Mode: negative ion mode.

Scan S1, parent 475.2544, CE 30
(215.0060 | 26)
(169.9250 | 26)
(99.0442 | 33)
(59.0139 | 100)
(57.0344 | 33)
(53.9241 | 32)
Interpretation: Tentative composition C23H39O10-. A better scan would help confirm this. The spectrum may be mixed. Observed at 779 s.
Peak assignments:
- 57.0344 = C3H5O-
- 59.0139 = C2H3O2-
- 99.0442 = C5H7O2-

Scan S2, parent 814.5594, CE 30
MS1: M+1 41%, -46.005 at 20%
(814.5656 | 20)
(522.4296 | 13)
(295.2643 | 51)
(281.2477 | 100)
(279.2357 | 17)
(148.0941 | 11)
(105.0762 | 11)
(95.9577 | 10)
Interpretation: Tentative composition C44H81NO10P-. Observed at 779 s.
Peak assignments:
- 281.2477 = C18H33O2-
- 295.2643 = C19H35O2-
- 522.4296 = C28H61NO5P-
- 814.5656 = C44H81NO10P- precursor

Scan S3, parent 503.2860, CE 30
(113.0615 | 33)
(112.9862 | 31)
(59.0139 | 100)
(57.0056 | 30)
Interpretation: Tentative composition C25H43O10-. Another ion of the same compound would help confirm this. The spectrum may be mixed. Observed at 779 s.
Peak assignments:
- 59.0139 = C2H3O2-
- 113.0615 = C6H9O2-

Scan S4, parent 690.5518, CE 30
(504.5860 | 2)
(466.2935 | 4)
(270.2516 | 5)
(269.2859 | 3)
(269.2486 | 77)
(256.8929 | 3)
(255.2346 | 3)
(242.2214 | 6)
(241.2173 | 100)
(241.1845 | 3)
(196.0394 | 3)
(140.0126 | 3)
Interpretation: Tentative formulas, best first: C38H76NO9-, score 0.82. The first would be C36H73NO7 as [M+CH3COO]-. If C38H76NO9-: assigned ions: 269.2486 C17H33O2-, 241.2173 C15H29O2-. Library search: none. The spectrum may be mixed. Observed at 780 s.

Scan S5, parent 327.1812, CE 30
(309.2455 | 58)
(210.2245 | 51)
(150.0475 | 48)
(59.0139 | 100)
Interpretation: Tentative composition C17H27O6-. A better scan would help confirm this. The spectrum may be mixed. Observed at 779 s.
Peak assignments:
- 59.0139 = C2H3O2-

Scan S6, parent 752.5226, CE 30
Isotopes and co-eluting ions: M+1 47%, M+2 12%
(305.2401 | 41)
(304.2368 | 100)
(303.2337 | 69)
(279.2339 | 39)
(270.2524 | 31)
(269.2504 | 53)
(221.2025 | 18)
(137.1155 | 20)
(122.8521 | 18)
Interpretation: Ion formula C42H75NO8P-; adduct and structure open. A better scan would help confirm this. Observed at 779 s.

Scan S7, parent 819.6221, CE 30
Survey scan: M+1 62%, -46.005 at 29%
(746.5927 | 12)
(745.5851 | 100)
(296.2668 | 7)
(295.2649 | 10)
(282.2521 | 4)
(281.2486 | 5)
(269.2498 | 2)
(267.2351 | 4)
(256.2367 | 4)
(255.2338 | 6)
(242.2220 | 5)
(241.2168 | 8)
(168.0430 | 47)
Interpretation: Tentative composition C44H88N2O9P-. Observed at 779 s.
Peak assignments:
- 168.0430 = C4H11NO4P-
- 241.2168 = C15H29O2-
- 255.2338 = C16H31O2-
- 281.2486 = C18H33O2-
- 295.2649 = C19H35O2-
- 745.5851 = C41H82N2O7P- loss of C3H6O2

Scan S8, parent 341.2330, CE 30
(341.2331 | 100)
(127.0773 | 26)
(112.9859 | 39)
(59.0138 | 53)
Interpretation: Ion formula C19H33O5-; adduct and structure open. A better scan would help confirm this. The spectrum may be mixed. Observed at 779 s.
Peak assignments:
- 59.0138 = C2H3O2-
- 127.0773 = C7H11O2-
- 341.2331 = C19H33O5- precursor

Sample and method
Instrument: Thermo Orbitrap ID-X Tribrid
Study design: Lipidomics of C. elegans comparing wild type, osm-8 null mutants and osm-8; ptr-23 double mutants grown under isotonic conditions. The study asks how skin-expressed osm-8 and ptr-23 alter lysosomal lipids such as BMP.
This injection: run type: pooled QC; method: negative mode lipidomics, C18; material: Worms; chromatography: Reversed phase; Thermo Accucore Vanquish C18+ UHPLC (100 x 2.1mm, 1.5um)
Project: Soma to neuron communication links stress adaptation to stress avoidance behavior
